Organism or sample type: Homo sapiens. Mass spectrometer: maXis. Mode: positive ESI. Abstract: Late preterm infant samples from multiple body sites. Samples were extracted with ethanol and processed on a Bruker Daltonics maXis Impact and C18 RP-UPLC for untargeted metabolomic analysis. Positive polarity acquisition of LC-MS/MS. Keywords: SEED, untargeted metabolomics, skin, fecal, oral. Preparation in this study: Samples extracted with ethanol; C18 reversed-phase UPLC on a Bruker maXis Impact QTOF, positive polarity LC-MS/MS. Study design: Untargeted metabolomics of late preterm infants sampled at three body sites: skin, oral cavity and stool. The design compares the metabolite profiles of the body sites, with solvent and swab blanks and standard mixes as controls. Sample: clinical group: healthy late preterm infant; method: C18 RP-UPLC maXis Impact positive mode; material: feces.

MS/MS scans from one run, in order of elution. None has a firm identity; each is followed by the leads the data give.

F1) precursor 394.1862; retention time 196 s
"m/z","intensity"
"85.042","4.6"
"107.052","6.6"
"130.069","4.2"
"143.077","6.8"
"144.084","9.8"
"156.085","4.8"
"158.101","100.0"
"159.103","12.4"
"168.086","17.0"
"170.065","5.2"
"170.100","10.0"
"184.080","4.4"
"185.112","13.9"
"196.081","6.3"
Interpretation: Candidate ion formulas, none certain: C16H32N3O4S2+, score 0.14. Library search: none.

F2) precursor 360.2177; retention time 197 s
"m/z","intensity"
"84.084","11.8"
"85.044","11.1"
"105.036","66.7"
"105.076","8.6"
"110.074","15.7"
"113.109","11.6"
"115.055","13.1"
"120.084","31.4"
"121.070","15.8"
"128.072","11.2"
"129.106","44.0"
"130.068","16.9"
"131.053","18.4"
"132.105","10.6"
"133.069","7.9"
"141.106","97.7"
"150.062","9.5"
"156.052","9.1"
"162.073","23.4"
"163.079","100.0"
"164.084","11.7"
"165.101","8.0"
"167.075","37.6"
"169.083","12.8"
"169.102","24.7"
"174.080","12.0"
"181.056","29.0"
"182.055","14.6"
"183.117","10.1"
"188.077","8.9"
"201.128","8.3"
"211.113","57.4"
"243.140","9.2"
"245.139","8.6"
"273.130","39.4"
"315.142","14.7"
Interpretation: Best ion formula, uncertain: C16H30N3O6+. This scan alone may not settle the call.

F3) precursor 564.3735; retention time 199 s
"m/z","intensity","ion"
"87.046","5.7",""
"89.062","65.3",""
"133.089","100.0",""
"134.094","7.0",""
"175.099","4.1","C8H15O4+"
"177.118","41.6",""
"221.145","8.8",""
"249.118","6.6",""
"307.160","4.2",""
"547.347","17.6","C28H51O10+ (NH3 lost)"
"548.350","4.7",""
Interpretation: Best ion formula, uncertain: C28H54NO10+. The call may need more than this one scan.

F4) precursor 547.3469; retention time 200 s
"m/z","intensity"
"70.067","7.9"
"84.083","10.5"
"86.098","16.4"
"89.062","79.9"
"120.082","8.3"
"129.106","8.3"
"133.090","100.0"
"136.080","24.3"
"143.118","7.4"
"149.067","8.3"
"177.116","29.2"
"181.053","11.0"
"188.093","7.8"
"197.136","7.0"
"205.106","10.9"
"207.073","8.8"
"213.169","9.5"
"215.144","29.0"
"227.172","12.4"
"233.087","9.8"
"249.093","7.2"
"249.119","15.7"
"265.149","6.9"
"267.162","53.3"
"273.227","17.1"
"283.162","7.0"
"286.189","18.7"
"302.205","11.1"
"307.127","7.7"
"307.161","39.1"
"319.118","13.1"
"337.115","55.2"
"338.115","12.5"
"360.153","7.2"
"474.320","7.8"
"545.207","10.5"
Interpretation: Small ions: 86.098 C5H12N+, 84.083 C5H10N+, 70.067 C4H8N+. Commonly read as 86.098 (leucine or isoleucine immonium), though other structures fit. No formula scored well. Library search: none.

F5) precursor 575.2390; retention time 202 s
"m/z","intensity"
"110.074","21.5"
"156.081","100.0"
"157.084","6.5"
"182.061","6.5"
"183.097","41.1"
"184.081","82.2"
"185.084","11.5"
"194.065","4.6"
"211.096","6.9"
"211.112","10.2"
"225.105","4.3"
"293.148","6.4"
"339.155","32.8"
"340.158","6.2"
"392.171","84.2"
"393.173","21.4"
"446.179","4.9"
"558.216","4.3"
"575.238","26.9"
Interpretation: Candidate ion formulas, none certain: C32H35N2O8+, score 0.19; C24H39N4O10S+, score 0.14. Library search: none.

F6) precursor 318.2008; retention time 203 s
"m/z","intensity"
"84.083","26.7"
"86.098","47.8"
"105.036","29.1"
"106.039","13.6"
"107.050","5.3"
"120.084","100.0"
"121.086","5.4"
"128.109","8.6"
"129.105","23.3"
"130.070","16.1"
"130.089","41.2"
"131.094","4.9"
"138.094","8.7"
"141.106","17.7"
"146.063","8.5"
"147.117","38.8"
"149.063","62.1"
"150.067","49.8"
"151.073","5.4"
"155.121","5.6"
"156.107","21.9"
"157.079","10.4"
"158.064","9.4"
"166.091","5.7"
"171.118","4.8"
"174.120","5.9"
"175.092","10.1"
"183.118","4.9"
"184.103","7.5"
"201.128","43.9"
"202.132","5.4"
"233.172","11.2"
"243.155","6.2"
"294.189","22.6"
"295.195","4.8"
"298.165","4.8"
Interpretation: Small ions: 128.109 C7H14NO+, 86.098 C5H12N+. Commonly read as 86.098 (leucine or isoleucine immonium), though other structures fit. No formula scored well. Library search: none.

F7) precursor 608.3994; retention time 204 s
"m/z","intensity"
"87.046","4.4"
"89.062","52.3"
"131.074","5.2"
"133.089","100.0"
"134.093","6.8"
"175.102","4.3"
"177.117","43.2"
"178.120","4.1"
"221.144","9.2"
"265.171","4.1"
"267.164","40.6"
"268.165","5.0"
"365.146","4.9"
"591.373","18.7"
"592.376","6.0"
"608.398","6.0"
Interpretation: Neutral losses: NH3 to 591.373. Small ions: 89.062 C4H9O2+. Commonly read as 89.062 (polyethylene glycol unit), though other structures fit. No formula scored well. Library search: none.

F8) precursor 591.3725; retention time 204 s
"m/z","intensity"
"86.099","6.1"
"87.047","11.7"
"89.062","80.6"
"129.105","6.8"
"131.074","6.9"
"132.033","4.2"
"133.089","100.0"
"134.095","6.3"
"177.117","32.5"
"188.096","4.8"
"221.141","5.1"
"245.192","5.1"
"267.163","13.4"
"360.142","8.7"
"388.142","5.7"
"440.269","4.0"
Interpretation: Small ions: 89.062 C4H9O2+, 86.099 C5H12N+. Commonly read as 89.062 (polyethylene glycol unit), though other structures fit. No formula scored well. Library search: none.

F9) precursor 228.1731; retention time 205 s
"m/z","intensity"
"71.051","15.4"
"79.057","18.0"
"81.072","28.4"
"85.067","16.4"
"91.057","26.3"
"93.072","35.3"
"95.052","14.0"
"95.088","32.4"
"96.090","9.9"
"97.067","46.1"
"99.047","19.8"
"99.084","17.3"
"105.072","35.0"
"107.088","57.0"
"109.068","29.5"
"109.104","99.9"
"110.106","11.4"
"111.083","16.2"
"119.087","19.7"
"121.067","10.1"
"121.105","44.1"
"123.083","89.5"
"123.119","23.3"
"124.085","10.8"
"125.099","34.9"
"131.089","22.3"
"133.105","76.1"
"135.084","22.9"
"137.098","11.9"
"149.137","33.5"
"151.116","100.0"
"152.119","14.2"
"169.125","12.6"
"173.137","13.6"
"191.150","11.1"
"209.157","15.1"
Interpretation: Small ions: 123.119 C9H15+, 95.088 C7H11+, 93.072 C7H9+, 85.067 C5H9O+, 81.072 C6H9+. No formula scored well. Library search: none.

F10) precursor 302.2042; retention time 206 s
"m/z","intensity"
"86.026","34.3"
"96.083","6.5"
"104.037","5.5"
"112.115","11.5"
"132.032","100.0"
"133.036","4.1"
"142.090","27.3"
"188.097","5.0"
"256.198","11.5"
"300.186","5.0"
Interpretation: Neutral losses: CH2O2 to 256.198. Small ions: 86.026 C3H4NO2+. No formula scored well. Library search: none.

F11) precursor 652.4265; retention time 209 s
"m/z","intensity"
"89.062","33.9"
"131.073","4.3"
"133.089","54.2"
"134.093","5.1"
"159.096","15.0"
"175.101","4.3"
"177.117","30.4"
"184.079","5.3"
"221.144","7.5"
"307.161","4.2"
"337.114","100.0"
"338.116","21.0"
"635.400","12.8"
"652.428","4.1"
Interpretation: Neutral losses: NH3 to 635.400. Small ions: 89.062 C4H9O2+. Commonly read as 89.062 (polyethylene glycol unit), though other structures fit. No formula scored well. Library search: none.

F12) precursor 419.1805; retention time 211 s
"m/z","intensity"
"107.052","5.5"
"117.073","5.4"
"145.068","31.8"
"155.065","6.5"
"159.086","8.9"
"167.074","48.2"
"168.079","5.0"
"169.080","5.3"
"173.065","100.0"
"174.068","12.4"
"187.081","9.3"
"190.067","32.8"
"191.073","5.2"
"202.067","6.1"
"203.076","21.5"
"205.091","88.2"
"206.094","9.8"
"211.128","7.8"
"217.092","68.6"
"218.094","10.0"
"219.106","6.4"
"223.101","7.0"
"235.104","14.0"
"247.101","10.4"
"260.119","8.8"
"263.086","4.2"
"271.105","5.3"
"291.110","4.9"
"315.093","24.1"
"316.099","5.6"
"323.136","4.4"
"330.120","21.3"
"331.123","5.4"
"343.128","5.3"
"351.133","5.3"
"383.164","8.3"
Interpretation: Candidate ion formulas, none certain: C22H28FN2O3S+, score 0.77. Top candidate: [M+H]+ of C22H27FN2O3S. Under C22H28FN2O3S+: fragments: 383.164 C22H24FN2OS+, 351.133 C21H20FN2S+, 343.128 C19H20FN2OS+, 330.120 C18H20NO3S+, 219.106 C10H19O3S+, 217.092 C10H17O3S+, 205.091 C9H17O3S+, 203.076 C9H15O3S+, 187.081 C9H15O2S+, 173.065 C8H13O2S+, 167.074 C6H15O3S+, 159.086 C8H15OS+. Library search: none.

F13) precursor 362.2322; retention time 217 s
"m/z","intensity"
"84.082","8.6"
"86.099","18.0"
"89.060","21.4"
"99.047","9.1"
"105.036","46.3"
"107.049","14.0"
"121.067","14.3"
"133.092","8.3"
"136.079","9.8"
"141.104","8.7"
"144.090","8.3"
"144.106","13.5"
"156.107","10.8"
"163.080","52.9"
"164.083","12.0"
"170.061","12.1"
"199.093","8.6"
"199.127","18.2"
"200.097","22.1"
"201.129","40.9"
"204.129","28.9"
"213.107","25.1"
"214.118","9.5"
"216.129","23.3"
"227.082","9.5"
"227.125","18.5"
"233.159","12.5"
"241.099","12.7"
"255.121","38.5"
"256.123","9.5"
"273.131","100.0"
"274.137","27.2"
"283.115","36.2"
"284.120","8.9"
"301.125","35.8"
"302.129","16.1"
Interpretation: Small ions: 89.060 C4H9O2+, 84.082 C5H10N+. Commonly read as 89.060 (polyethylene glycol unit), though other structures fit. No formula scored well. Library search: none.

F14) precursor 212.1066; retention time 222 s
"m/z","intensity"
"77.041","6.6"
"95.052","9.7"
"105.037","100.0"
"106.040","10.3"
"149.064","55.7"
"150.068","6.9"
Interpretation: Candidate ion formulas, none certain: C6H18N3O3S+, score 0.09. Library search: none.

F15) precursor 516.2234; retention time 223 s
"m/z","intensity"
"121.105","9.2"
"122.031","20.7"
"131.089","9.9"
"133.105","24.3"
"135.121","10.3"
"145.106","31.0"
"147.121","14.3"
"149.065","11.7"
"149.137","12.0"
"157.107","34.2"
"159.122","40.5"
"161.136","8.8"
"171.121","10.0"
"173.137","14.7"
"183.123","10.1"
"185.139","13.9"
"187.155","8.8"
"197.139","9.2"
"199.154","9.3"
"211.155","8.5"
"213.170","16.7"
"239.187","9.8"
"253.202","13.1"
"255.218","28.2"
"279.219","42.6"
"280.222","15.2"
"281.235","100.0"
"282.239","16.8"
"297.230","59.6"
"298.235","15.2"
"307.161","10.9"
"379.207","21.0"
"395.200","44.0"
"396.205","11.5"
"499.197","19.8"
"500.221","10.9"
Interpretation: Neutral losses: NH3 to 499.197. Candidate ion formulas, none certain: C24H38NO9S+, score 0.16. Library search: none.
